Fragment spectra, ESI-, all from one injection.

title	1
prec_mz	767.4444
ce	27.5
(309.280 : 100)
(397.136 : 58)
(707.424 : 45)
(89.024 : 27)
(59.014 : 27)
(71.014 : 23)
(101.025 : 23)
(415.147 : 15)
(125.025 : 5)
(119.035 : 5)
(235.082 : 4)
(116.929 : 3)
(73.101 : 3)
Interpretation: Neutral losses: C2H4O2 to 707.424. Fragments with one fitting formula: 89.024 C3H5O3-, 71.014 C3H3O2-, 59.014 C2H3O2-.

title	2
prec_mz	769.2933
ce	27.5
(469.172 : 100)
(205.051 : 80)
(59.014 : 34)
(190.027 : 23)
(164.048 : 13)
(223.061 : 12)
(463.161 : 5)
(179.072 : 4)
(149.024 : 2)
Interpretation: Fragment formulas: 469.172 C22H29O11-, 463.161 C23H27O10-, 223.061 C11H11O5-, 205.051 C11H9O4-, 59.014 C2H3O2-. Tentative composition C36H49O18-.

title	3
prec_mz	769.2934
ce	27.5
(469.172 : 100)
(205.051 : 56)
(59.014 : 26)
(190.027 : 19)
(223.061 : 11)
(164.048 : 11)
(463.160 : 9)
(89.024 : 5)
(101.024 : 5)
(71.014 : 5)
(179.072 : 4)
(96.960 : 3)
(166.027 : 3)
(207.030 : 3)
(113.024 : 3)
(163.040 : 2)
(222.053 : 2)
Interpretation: Assigned ions: 469.172 C22H29O11-, 205.051 C11H9O4-, 59.014 C2H3O2-. Tentative composition C36H49O18-.

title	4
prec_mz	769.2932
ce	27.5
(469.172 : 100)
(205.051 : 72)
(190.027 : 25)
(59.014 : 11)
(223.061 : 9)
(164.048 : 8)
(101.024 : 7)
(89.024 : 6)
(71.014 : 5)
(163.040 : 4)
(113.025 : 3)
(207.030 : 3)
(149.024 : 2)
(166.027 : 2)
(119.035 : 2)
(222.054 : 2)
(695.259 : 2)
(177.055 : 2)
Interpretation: Peaks explained: 469.172 C22H29O11-, 223.061 C11H11O5-, 205.051 C11H9O4-, 59.014 C2H3O2-. Tentative composition C36H49O18-.

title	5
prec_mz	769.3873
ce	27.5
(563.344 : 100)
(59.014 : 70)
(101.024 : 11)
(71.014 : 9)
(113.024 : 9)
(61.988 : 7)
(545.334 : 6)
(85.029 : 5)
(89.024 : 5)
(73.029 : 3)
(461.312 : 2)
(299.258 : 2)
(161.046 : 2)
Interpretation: Fragments with one fitting formula: 101.024 C4H5O3-, 71.014 C3H3O2-, 59.014 C2H3O2-.

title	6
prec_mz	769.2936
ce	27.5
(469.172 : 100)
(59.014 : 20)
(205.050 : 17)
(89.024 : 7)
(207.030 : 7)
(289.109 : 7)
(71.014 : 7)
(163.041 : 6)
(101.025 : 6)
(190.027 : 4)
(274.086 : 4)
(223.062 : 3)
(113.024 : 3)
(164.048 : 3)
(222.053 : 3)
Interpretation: Fragments: 469.172 C22H29O11-, 59.014 C2H3O2-. Tentative composition C36H49O18-.

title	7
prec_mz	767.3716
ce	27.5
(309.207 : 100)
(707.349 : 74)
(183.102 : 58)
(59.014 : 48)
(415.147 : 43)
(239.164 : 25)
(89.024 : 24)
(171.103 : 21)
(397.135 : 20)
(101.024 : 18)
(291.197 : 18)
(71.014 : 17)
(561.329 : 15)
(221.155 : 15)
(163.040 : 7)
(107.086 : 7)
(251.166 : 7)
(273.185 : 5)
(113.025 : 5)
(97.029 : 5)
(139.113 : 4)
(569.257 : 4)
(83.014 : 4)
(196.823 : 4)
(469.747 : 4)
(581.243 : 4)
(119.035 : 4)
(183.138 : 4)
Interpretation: Fragments with one fitting formula: 171.103 C9H15O3-, 89.024 C3H5O3-, 59.014 C2H3O2-.

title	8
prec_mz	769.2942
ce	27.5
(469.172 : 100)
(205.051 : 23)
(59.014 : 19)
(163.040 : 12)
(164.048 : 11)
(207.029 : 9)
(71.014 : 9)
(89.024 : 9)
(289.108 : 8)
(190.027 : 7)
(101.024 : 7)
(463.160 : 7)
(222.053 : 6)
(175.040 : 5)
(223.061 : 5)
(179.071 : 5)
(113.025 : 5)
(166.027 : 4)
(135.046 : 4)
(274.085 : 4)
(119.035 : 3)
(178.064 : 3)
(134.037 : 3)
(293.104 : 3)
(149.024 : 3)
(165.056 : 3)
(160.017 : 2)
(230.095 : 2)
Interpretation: Fragments: 469.172 C22H29O11-, 207.029 C10H7O5-, 205.051 C11H9O4-, 163.040 C9H7O3-, 71.014 C3H3O2-, 59.014 C2H3O2-. Tentative composition C36H49O18-.

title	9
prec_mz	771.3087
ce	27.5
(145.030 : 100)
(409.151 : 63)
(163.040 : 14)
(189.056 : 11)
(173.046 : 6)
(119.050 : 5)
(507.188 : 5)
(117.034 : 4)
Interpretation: Fragments: 409.151 C20H25O9-, 189.056 C11H9O3-, 173.046 C7H9O5-, 163.040 C9H7O3-, 145.030 C9H5O2-, 119.050 C8H7O-. Ion C36H51O18-, likely [M-H]- of C36H52O18; structure open.

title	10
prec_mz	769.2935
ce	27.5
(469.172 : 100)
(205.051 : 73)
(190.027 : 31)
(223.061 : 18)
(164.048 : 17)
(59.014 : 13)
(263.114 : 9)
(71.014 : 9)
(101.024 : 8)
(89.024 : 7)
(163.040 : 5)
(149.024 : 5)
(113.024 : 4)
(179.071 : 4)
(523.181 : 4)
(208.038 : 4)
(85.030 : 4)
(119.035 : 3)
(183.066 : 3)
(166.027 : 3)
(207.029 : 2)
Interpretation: Assigned ions: 469.172 C22H29O11-, 263.114 C11H19O7-, 223.061 C11H11O5-, 205.051 C11H9O4-, 71.014 C3H3O2-, 59.014 C2H3O2-. Tentative composition C36H49O18-.

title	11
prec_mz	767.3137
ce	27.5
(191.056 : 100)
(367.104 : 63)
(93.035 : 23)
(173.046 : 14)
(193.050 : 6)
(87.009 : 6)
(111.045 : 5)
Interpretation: Fragments with one fitting formula: 111.045 C6H7O2-, 93.035 C6H5O-, 87.009 C3H3O3-.

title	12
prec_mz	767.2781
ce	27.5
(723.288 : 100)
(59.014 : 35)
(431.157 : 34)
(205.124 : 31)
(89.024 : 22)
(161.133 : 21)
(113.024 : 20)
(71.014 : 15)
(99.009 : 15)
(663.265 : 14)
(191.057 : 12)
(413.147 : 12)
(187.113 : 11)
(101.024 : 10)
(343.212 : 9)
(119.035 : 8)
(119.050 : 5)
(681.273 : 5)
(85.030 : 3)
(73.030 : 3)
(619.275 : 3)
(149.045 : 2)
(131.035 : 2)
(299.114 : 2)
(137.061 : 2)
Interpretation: Fragments: 723.288 C35H47O16-, 59.014 C2H3O2-. Tentative composition C36H47O18-.

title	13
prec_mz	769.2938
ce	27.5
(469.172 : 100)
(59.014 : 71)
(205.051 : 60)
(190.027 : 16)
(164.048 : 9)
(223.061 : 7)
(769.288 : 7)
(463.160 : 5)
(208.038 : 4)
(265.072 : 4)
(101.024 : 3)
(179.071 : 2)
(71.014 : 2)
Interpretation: Fragment formulas: 469.172 C22H29O11-, 205.051 C11H9O4-, 59.014 C2H3O2-. Tentative composition C36H49O18-.

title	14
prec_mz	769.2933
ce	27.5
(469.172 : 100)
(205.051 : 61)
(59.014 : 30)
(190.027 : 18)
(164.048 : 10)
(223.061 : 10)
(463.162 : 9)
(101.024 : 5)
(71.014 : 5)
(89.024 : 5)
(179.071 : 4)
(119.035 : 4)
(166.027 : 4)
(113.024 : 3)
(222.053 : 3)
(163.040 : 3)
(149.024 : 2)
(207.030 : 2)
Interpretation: Tentative composition C36H49O18-.

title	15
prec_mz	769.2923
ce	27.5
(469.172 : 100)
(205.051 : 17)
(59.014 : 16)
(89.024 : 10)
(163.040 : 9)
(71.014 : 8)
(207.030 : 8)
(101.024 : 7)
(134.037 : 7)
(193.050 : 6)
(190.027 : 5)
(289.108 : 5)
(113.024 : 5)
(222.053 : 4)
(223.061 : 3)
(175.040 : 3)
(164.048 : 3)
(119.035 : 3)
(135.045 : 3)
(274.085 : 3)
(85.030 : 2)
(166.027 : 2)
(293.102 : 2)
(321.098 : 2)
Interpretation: Fragment formulas: 469.172 C22H29O11-, 205.051 C11H9O4-, 89.024 C3H5O3-, 59.014 C2H3O2-. Tentative composition C36H49O18-.

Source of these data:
Species named by the depositors: Coptis chinensis
Acquired on: Q Exactive
Data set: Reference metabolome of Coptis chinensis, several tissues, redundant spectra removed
